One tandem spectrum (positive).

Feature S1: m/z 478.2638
strong (>30%): 85.0284 [C4H5O2+] 121.1011 [C9H13+] 167.1067 [C10H15O2+] 249.1846 [C16H25O2+] 301.1397 302.1435 302.2319 [C16H32NO4+ (loss of C6H8O6)]
medium (5-30%): 93.0698 [C7H9+] 95.0853 [C7H11+] 99.0803 [C6H11O+] 133.1010 [C10H13+] 139.1117 [C9H15O+] 141.0181 [C6H5O4+] 149.0958 [C10H13O+] 151.1119 [C10H15O+] 185.1173 [C10H17O3+] 199.0214 231.1743 [C16H23O+] 243.1585 [C13H23O4+] 267.1945 [C16H27O3+] 321.0998 478.2624 [C22H40NO10+ precursor]
What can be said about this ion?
Ion formula probably C22H40NO10+. (p = 0.78). tR 3.6 min.

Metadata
Organism or sample type: Homo sapiens
Instrument: Q Exactive
Preparation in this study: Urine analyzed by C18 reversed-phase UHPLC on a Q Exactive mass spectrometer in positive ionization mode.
Sample metadata: material: urine; method: C18 RP-UHPLC positive mode, Q Exactive; clinical group: healthy
Dataset: SEED Grants - - Urine
Repository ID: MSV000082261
